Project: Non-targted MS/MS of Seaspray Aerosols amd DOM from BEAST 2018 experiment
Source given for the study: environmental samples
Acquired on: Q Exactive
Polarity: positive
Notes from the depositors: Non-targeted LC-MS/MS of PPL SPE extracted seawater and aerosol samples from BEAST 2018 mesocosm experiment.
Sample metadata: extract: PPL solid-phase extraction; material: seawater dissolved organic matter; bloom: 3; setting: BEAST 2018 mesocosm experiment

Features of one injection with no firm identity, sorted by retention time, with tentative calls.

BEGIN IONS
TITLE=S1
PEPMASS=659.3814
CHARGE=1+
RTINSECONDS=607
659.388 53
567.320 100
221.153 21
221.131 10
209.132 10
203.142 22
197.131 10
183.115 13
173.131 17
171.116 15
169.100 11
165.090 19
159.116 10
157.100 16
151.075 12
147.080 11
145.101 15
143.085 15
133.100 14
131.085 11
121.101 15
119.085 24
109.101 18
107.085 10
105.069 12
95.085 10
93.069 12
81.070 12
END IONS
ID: Small ions: 173.131 C13H17+, 165.090 C10H13O2+, 157.100 C12H13+, 119.085 C9H11+, 109.101 C8H13+. Ranked ion formulas (unconfirmed): C41H56O5P+ (score 0.25, explains 96%); C31H55N4O11+ (score 0.20, explains 96%). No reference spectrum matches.

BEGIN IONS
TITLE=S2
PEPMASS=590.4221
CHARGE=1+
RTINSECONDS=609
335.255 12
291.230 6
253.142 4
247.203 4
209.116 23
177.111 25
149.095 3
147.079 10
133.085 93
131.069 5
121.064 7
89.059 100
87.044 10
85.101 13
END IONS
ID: Tentatively CCCCCCCCCc1ccc(OCCOCCOCCOCCOCCOCCOCCOCCO)cc1 or a related isomer (C31H56O9, [M+NH4]+).
Ranked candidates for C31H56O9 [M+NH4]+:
CCCCCCCCCc1ccc(OCCOCCOCCOCCOCCOCCOCCOCCO)cc1 (0.30)
CCCCCCC(C)(C)c1ccc(OCCOCCOCCOCCOCCOCCOCCOCCO)cc1 (0.20)
something else (0.50)

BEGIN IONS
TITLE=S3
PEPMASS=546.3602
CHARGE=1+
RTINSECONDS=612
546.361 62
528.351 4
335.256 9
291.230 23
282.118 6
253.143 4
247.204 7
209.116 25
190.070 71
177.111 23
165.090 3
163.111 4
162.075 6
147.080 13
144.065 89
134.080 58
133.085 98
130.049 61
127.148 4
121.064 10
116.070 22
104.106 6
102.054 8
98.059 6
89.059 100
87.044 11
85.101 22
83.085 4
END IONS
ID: Tentative composition C28H52NO9+. A better scan would help confirm this.

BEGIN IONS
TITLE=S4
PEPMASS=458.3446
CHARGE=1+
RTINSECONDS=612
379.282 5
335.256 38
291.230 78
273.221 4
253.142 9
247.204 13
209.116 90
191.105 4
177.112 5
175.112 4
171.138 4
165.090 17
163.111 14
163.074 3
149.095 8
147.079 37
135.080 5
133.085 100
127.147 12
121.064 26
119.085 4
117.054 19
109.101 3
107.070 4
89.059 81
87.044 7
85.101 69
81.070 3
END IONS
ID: Tentatively CCCCCCCCCc1ccc(OCCOCCOCCOCCOCCO)cc1 or a related isomer (C25H44O6, [M+NH4]+).
Ranked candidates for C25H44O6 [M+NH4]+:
CCCCCCCCCc1ccc(OCCOCCOCCOCCOCCO)cc1 (0.34)
CCCCCCC(C)(C)c1ccc(OCCOCCOCCOCCOCCO)cc1 (0.27)
something else (0.39)

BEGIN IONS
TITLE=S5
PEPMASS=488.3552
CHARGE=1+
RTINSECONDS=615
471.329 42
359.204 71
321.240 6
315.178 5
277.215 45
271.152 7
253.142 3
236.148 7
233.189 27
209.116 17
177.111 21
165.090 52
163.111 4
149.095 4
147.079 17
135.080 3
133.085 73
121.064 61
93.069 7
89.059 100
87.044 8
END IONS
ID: Mass differences fit NH3 to 471.329. Likely CC(C)(C)CC(C)(C)c1ccc(OCCOCCOCCOCCOCCOCCO)cc1 (C26H46O7, [M+NH4]+).
Ranked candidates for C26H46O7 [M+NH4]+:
CC(C)(C)CC(C)(C)c1ccc(OCCOCCOCCOCCOCCOCCO)cc1 (0.78)
something else (0.22)

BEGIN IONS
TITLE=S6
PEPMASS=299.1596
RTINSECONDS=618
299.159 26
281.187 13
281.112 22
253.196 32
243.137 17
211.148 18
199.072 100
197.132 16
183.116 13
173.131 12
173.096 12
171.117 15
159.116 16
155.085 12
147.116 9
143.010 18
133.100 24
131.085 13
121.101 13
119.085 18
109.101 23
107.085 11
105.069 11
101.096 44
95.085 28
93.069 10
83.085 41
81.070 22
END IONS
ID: Likely Bis(2-butoxyethyl) hydrogen phosphate, CCCCOCCOP(=O)(O)OCCOCCCC or a close isomer (C12H27O6P, [M+H]+).
Ranked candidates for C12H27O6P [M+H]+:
Bis(2-butoxyethyl) hydrogen phosphate, CCCCOCCOP(=O)(O)OCCOCCCC (0.24)
something else (0.76)

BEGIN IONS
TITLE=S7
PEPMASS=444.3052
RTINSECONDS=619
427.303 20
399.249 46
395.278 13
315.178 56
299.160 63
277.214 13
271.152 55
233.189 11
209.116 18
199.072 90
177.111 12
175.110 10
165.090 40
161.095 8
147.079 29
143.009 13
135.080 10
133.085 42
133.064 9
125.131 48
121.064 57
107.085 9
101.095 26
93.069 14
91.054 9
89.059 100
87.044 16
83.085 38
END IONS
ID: Mass differences fit C2H7N to 399.249. Tentative composition C20H47NO7P+. A better scan would help confirm this.

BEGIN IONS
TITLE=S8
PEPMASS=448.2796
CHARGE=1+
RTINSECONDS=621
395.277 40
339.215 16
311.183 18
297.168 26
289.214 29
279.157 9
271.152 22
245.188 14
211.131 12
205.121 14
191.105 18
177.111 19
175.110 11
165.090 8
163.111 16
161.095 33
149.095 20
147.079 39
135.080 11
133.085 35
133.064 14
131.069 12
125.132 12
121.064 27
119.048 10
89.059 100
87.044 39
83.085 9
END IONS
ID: Small ions: 149.095 C10H13O+, 133.085 C6H13O3+, 121.064 C8H9O+, 89.059 C4H9O2+, 87.044 C4H7O2+. Possible markers: 133.085 (polyethylene glycol unit), 89.059 (polyethylene glycol unit). Ranked ion formulas (unconfirmed): C22H43NO6P+ (score 0.69, explains 100%). If right, neutral C22H42NO6P, [M+H]+. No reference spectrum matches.

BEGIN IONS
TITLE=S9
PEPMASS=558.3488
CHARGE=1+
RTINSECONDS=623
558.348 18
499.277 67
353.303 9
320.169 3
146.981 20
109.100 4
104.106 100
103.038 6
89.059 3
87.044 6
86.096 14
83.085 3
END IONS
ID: Mass differences fit C3H9N to 499.277. Tentatively the lipid LPC 19:1 (C27H54NO7P, [M+Na]+).

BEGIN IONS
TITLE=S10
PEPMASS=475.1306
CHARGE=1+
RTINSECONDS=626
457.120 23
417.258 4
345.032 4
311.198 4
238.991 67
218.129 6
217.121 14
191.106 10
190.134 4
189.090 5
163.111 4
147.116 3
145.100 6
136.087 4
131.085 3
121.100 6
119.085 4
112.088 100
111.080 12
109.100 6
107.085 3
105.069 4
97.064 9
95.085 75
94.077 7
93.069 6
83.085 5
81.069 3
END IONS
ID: Mass differences fit H2O to 457.120. Small ions: 121.100 C9H13+, 111.080 C7H11O+, 97.064 C6H9O+, 95.085 C7H11+, 93.069 C7H9+. Ranked ion formulas (unconfirmed): C22H23N2O10+ (score 0.30, explains 100%). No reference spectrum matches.

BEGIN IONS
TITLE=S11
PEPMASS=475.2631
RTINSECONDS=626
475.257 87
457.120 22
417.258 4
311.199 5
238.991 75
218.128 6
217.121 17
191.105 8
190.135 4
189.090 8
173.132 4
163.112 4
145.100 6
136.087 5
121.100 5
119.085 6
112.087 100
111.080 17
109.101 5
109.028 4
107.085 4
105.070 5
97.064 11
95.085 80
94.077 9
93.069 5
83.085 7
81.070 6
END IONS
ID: Small ions: 119.085 C9H11+, 111.080 C7H11O+, 97.064 C6H9O+, 95.085 C7H11+, 83.085 C6H11+. No confident formula. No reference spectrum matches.

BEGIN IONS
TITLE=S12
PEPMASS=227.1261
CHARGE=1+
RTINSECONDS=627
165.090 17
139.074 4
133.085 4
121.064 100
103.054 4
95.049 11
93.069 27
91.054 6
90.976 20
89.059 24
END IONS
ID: Likely formula C12H18O4 ([M+H]+, ion C12H19O4+).
Ranked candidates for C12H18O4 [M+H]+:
2-[2-(2-phenoxyethoxy)ethoxy]ethanol, OCCOCCOCCOc1ccccc1 (0.42)
something else (0.58)

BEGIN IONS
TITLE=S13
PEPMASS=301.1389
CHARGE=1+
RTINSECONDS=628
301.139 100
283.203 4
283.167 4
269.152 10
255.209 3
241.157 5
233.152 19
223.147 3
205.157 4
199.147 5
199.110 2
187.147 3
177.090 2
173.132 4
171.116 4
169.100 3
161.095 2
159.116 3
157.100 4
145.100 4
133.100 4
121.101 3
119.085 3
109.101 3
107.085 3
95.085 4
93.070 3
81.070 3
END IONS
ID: Likely formula C16H22O4 ([M+Na]+, ion C16H22NaO4+).

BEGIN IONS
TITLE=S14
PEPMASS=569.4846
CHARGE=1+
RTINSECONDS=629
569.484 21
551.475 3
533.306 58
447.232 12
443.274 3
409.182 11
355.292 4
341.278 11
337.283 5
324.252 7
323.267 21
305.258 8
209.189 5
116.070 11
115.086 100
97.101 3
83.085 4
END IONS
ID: Tentatively CCCCCCCCCCCCCCC(=O)OC(CCCCCC)CCCCCC(=O)NC(CCCN)C(=O)O or a related isomer (C33H64N2O5, [M+H]+).

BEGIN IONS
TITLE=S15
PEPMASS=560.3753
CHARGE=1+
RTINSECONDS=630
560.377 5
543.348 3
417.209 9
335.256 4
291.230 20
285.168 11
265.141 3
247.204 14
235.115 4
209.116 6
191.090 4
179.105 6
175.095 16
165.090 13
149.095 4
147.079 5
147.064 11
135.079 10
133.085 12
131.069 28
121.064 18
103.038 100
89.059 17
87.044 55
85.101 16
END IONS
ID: Tentatively CCCCCCCCCc1ccc(OCCOCCOCCOCCOCCOCCOCC(=O)O)cc1 or a related isomer (C29H50O9, [M+NH4]+).
Ranked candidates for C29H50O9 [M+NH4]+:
CCCCCCCCCc1ccc(OCCOCCOCCOCCOCCOCCOCC(=O)O)cc1 (0.36)
CCC(C)CCC(CC)c1ccc(OCCOCCOCCOCCOCCOCCOCC(=O)O)cc1 (0.08)
something else (0.56)

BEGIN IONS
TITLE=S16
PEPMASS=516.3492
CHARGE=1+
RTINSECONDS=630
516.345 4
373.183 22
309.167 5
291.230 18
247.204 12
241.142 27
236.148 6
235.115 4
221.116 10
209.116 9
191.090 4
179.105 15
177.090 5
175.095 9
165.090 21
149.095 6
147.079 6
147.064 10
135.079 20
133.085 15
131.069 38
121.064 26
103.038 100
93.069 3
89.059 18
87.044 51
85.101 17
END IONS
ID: Tentatively CCCCCCCCCc1ccc(OCCOCCOCCOCCOCCOCC(=O)O)cc1 or a related isomer (C27H46O8, [M+NH4]+).
Ranked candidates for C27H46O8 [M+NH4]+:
CCCCCCCCCc1ccc(OCCOCCOCCOCCOCCOCC(=O)O)cc1 (0.42)
CCC(C)CCC(CC)c1ccc(OCCOCCOCCOCCOCCOCC(=O)O)cc1 (0.08)
something else (0.50)

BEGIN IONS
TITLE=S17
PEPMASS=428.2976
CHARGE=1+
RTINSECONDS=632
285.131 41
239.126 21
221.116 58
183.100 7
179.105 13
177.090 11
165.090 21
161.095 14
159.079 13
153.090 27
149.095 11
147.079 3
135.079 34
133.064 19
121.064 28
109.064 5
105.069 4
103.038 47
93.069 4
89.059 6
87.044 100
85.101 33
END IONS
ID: Tentatively 2-[2-[2-[2-(4-nonylphenoxy)ethoxy]ethoxy]ethoxy]acetic acid, CCCCCCCCCc1ccc(OCCOCCOCCOCC(=O)O)cc1 or a related isomer (C23H38O6, [M+NH4]+).
Ranked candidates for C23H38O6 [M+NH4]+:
2-[2-[2-[2-(4-nonylphenoxy)ethoxy]ethoxy]ethoxy]acetic acid, CCCCCCCCCc1ccc(OCCOCCOCCOCC(=O)O)cc1 (0.13)
CCC(C)CCC(CC)c1ccc(OCCOCCOCCOCC(=O)O)cc1 (0.04)
something else (0.83)

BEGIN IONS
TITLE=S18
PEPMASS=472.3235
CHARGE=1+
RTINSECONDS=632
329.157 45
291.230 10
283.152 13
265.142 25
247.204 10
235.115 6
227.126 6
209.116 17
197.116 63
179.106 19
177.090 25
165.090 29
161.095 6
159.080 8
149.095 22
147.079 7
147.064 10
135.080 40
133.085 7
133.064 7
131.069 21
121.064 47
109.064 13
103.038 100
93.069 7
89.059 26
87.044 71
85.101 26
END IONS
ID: Tentatively CCCCCCCCCc1ccc(OCCOCCOCCOCCOCC(=O)O)cc1 or a related isomer (C25H42O7, [M+NH4]+).
Ranked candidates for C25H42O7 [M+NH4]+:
CCCCCCCCCc1ccc(OCCOCCOCCOCCOCC(=O)O)cc1 (0.21)
CCC(C)CCC(CC)c1ccc(OCCOCCOCCOCCOCC(=O)O)cc1 (0.09)
CCCCCCC(C)(C)c1ccc(OCCOCCOCCOCCOCC(=O)O)cc1 (in silico) (0.05)
something else (0.65)

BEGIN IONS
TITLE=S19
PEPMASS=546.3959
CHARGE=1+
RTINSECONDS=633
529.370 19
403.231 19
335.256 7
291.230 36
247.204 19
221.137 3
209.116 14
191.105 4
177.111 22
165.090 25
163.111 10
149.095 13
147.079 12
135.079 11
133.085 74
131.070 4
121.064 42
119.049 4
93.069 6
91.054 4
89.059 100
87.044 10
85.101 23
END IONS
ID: Mass differences fit NH3 to 529.370. Tentatively CCCCCCCCCc1ccc(OCCOCCOCCOCCOCCOCCOCCO)cc1 or a related isomer (C29H52O8, [M+NH4]+).
Ranked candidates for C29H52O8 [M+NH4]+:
CCCCCCCCCc1ccc(OCCOCCOCCOCCOCCOCCOCCO)cc1 (0.22)
CCCCCCC(C)(C)c1ccc(OCCOCCOCCOCCOCCOCCOCCO)cc1 (0.18)
something else (0.60)
